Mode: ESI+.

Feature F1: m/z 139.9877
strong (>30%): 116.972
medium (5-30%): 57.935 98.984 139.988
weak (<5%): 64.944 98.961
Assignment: Likely inorganic or metal-containing ion. Eluted at 363 s.

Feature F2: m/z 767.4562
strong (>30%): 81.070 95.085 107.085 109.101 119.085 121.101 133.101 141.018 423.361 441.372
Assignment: Likely Soyasaponin IV, CC1(C)CC(O)C2(C)CCC3(C)C(=CCC4C5(C)CCC(OC6OC(C(=O)O)C(O)C(O)C6OC6OCC(O)C(O)C6O)C(C)(CO)C5CCC43C)C2C1 or a close isomer (C41H66O13, [M+H]+). Class: Prenol lipids. Eluted at 373 s.
Ranked candidates for C41H66O13 [M+H]+: Soyasaponin IV, CC1(C)CC(O)C2(C)CCC3(C)C(=CCC4C5(C)CCC(OC6OC(C(=O)O)C(O)C(O)C6OC6OCC(O)C(O)C6O)C(C)(CO)C5CCC43C)C2C1 (18%); none of these (82%)
Peaks: m/z 441.372 C30H49O2+; m/z 423.361 C30H47O+; m/z 141.018 C6H5O4+; m/z 133.101 C10H13+; m/z 121.101 C9H13+; m/z 119.085 C9H11+; m/z 109.101 C8H13+; m/z 107.085 C8H11+; m/z 95.085 C7H11+; m/z 81.070 C6H9+

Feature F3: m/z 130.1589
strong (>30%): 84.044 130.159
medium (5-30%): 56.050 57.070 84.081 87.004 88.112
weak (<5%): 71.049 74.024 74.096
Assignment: The ion is C8H20N+. Eluted at 364 s.

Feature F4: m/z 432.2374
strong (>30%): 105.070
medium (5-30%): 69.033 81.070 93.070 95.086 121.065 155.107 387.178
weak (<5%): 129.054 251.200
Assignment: Best ion formula, uncertain: C24H34NO6+. Eluted at 376 s.
Peaks: m/z 387.178 C22H27O6+ loss of C2H7N; m/z 251.200 C16H27O2+ loss of C8H7NO4; m/z 155.107 C9H15O2+; m/z 129.054 C6H9O3+; m/z 121.065 C8H9O+; m/z 105.070 C8H9+; m/z 95.086 C7H11+; m/z 93.070 C7H9+; m/z 81.070 C6H9+; m/z 69.033 C4H5O+

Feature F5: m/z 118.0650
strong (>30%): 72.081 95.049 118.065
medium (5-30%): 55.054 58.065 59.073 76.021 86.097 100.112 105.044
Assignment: The ion is C8H8N+. Eluted at 364 s.

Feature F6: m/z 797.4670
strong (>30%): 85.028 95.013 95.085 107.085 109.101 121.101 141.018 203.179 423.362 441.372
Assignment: Tentatively Soyasaponin III, CC1(C)CC(O)C2(C)CCC3(C)C(=CCC4C5(C)CCC(OC6OC(C(=O)O)C(O)C(O)C6OC6OC(CO)C(O)C(O)C6O)C(C)(CO)C5CCC43C)C2C1 or a related isomer (C42H68O14, [M+H]+). Eluted at 372 s.
Ranked candidates for C42H68O14 [M+H]+: Soyasaponin III, CC1(C)CC(O)C2(C)CCC3(C)C(=CCC4C5(C)CCC(OC6OC(C(=O)O)C(O)C(O)C6OC6OC(CO)C(O)C(O)C6O)C(C)(CO)C5CCC43C)C2C1 (29%); none of these (71%)
Peaks: m/z 441.372 C30H49O2+; m/z 423.362 C30H47O+; m/z 203.179 C15H23+; m/z 141.018 C6H5O4+; m/z 121.101 C9H13+; m/z 109.101 C8H13+; m/z 107.085 C8H11+; m/z 95.085 C7H11+; m/z 95.013 C5H3O2+; m/z 85.028 C4H5O2+

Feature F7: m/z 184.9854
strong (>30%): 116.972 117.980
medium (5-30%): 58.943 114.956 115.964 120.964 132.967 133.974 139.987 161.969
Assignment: Likely inorganic or metal-containing ion. Eluted at 356 s.

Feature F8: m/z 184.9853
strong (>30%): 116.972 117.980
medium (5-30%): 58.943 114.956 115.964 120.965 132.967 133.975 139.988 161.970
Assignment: Likely inorganic or metal-containing ion. Eluted at 366 s.

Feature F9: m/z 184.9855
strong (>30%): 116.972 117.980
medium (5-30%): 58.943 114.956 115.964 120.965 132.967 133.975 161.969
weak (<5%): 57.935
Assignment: Likely inorganic or metal-containing ion. Eluted at 351 s.

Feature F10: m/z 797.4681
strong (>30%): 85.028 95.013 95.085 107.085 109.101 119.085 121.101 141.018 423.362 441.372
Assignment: Small ions: 141.018 C6H5O4+, 121.101 C9H13+, 119.085 C9H11+, 109.101 C8H13+, 107.085 C8H11+, 95.085 C7H11+, 95.013 C5H3O2+, 85.028 C4H5O2+. No confident formula. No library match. Eluted at 363 s.

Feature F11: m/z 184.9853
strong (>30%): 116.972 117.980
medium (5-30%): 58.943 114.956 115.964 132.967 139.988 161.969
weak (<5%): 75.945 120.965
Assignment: Likely inorganic or metal-containing ion. Eluted at 376 s.

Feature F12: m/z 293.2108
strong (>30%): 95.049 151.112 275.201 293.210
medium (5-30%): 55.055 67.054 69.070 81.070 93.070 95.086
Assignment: The ion is C18H29O3+. A better scan would help confirm this. Eluted at 352 s.
Peaks: m/z 293.210 C18H29O3+ (precursor); m/z 275.201 C18H27O2+ loss of H2O; m/z 151.112 C10H15O+ loss of C8H14O2; m/z 95.086 C7H11+ loss of C11H18O3; m/z 95.049 C6H7O+ loss of C12H22O2; m/z 93.070 C7H9+; m/z 81.070 C6H9+; m/z 69.070 C5H9+; m/z 67.054 C5H7+; m/z 55.055 C4H7+

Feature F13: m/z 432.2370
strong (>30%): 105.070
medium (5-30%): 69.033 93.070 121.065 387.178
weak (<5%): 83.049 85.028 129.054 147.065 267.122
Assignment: Best ion formula, uncertain: C24H34NO6+. Eluted at 360 s.
Peaks: m/z 387.178 C22H27O6+ loss of C2H7N; m/z 267.122 C14H19O5+ loss of C10H15NO; m/z 147.065 C6H11O4+; m/z 129.054 C6H9O3+; m/z 121.065 C8H9O+; m/z 105.070 C8H9+; m/z 93.070 C7H9+; m/z 69.033 C4H5O+

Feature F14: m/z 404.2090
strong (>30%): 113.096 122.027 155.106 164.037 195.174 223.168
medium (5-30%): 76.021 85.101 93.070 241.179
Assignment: Likely formula C19H33NO6S ([M+H]+, ion C19H34NO6S+). Class: Carboxylic acids and derivatives. Eluted at 353 s.
Peaks: m/z 241.179 C14H25O3+ loss of C5H9NO3S; m/z 223.168 C14H23O2+ loss of C5H11NO4S; m/z 195.174 C13H23O+; m/z 164.037 C5H10NO3S+; m/z 155.106 C9H15O2+; m/z 122.027 C3H8NO2S+; m/z 113.096 C7H13O+; m/z 93.070 C7H9+; m/z 85.101 C6H13+; m/z 76.021 C2H6NS+

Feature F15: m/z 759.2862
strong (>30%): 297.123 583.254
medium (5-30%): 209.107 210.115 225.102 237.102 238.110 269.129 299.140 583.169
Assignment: Precursor loses C6H8O6 to 583.254. Candidate ion formulas, none certain: C39H43N4O12+ (score 0.28, explains 90%). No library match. Eluted at 376 s.

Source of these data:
Sample origin: Mus musculus
Instrument: Q Exactive
Extract: 70% methanol
Material: cecum
Study: BAAT knockout mouse metabolome
Accession: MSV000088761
